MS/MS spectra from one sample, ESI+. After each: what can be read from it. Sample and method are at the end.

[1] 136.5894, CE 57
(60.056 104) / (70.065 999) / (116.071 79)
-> No confident match or formula. It comes off at 563 s.

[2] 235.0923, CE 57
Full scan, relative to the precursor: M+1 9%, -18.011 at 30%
(56.050 162) = C3H6N+ / (60.045 262) = C2H6NO+ / (84.044 999) = C4H6NO+ / (84.080 48) = C5H10N+ / (88.039 114) = C3H6NO2+ / (102.055 169) = C4H8NO2+ / (106.050 718) = C3H8NO3+ / (120.065 57) = C4H10NO3+ / (126.055 54) = C6H8NO2+ / (171.076 57) = C7H11N2O3+ loss of CH2O2 + H2O / (199.072 141) = C8H11N2O4+ loss of 2 H2O / (217.082 941) = C8H13N2O5+ loss of H2O
-> [M+H]+ of C8H14N2O6; a weak lead is H-glu-ser-oh, NC(CCC(=O)O)C(=O)NC(CO)C(=O)O or something close to it. Likely class: Carboxylic acids and derivatives. Estimated probability 0.69. It comes off at 565 s.
Candidates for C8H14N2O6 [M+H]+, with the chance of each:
  H-glu-ser-oh, NC(CCC(=O)O)C(=O)NC(CO)C(=O)O (69%)
  NC(CCC(=O)NC(CO)C(=O)O)C(=O)O (3%)
  none of these (28%)

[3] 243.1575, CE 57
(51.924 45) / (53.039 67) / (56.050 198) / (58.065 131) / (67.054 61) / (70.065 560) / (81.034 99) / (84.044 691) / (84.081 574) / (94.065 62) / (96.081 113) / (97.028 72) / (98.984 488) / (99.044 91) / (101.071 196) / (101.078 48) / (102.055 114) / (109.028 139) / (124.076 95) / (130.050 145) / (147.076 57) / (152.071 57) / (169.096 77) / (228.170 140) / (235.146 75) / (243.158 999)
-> Fragments with one fitting formula: 99.044 C5H7O2+, 97.028 C5H5O2+, 96.081 C6H10N+, 84.081 C5H10N+, 81.034 C5H5O+, 70.065 C4H8N+, 67.054 C5H7+, 58.065 C3H8N+, 56.050 C3H6N+, 53.039 C4H5+. Often a marker: 84.081 (lysine or pipecolate immonium), 70.065 (proline immonium); isomers are possible. It comes off at 571 s.

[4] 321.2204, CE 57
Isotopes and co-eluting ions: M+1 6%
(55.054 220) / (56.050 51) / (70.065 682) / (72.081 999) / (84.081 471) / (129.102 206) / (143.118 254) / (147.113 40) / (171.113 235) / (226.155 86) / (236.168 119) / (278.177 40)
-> Fragments with one fitting formula: 143.118 C7H15N2O+, 129.102 C6H13N2O+, 84.081 C5H10N+, 72.081 C4H10N+, 70.065 C4H8N+, 56.050 C3H6N+, 55.054 C4H7+. Often a marker: 84.081 (lysine or pipecolate immonium), 70.065 (proline immonium); isomers are possible. Tentative formulas, best first: C15H33N2O3S+ (91% of fragment height). It comes off at 583 s.

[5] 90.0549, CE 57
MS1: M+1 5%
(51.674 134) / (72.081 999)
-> Ion formula probably C3H8NO2+. May be an in-source fragment. Much of the strong signal is not assigned to this ion. It comes off at 597 s.

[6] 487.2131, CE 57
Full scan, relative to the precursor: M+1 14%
(55.054 265) = C4H7+ / (56.050 147) = C3H6N+ / (59.973 56) / (61.028 153) = C2H5O2+ / (69.033 171) = C4H5O+ / (82.065 443) = C5H8N+ / (84.080 147) = C5H10N+ / (85.028 478) = C4H5O2+ / (91.039 93) = C3H7O3+ / (97.028 103) = C5H5O2+ / (100.076 165) = C5H10NO+ / (127.038 66) = C6H7O3+ / (128.071 538) = C6H10NO2+ / (145.097 167) = C6H13N2O2+ / (163.108 999) = C6H15N2O3+ / (307.150 83) = C12H23N2O7+ / (325.159 170) / (469.202 80) = C18H33N2O12+ loss of H2O / (487.212 488) = C18H35N2O13+ precursor
-> Likely Glucosylgalactosyl hydroxylysine, NCC(CCC(N)C(=O)O)OC1OC(CO)C(O)C(O)C1OC1OC(CO)C(O)C(O)C1O or a close isomer (C18H34N2O13, [M+H]+). Likely class: Fatty Acyls. Estimated probability 0.78. It comes off at 613 s.
Candidates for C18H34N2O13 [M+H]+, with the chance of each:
  Glucosylgalactosyl hydroxylysine, NCC(CCC(N)C(=O)O)OC1OC(CO)C(O)C(O)C1OC1OC(CO)C(O)C(O)C1O (35%)
  none of these (65%)

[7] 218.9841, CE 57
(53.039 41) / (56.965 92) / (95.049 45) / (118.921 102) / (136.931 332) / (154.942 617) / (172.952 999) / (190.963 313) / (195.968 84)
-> Reads as inorganic or metal-containing ion. Estimated probability 0.80. It comes off at 625 s.

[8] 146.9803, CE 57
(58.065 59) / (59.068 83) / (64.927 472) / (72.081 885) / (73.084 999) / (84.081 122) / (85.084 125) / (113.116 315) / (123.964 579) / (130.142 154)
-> Not annotated. The spectrum may be mixed. It comes off at 632 s.

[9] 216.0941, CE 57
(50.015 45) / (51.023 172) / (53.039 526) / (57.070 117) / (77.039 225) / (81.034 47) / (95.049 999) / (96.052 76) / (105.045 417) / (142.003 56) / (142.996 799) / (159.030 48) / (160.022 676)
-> Not annotated. The spectrum may be mixed. It comes off at 651 s.

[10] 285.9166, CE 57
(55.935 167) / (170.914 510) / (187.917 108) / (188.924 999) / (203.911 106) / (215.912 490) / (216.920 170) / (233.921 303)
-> Reads as inorganic or metal-containing ion. Estimated probability 0.80. It comes off at 670 s.

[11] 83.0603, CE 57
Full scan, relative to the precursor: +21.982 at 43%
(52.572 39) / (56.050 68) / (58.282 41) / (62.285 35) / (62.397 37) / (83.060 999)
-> Composition C4H7N2+; not identified further. May be an in-source fragment. It comes off at 689 s.

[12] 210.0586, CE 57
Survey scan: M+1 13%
(53.039 583) = C4H5+ / (64.996 130) / (68.001 142) / (70.065 709) = C4H8N+ / (77.016 119) / (77.039 268) = C6H5+ / (90.055 209) = C3H8NO2+ / (95.049 999) = C6H7O+ / (104.019 112) / (104.908 123) / (105.044 420) / (141.001 729) = C6H5O2S+ loss of C4H7N / (170.027 355) = C7H8NO2S+ loss of C3H4 / (188.925 199) / (193.930 206) / (197.050 147) = C9H11NO2S+•
-> Composition C10H12NO2S+; not identified further. Likely class: Benzene and substituted derivatives. A better scan would help confirm this. Estimated probability 0.96. It comes off at 693 s.
Candidates, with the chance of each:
  1-(benzenesulfonyl)pyrrolidin-2-ol, O=S(=O)(c1ccccc1)N1CCCC1O as [M+H-H2O]+ (30%)
  1-(benzenesulfonyl)-2,5-dihydropyrrole, O=S(=O)(c1ccccc1)N1CC=CC1 as [M+H]+ (12%)
  none of these (58%)

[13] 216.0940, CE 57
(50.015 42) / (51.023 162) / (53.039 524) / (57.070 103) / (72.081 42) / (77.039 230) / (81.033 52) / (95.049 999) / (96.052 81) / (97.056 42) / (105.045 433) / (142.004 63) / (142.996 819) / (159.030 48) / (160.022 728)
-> No annotation. The spectrum may be mixed. It comes off at 700 s.

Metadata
Organism: Homo sapiens
Mass spectrometer: Thermo Q Exactive HF hybrid Orbitrap
Time: 4 days
Material: A549 cells
Strain: A549
Treatment: mock infection (DMEM only)
Sample: genotype: Human
Title: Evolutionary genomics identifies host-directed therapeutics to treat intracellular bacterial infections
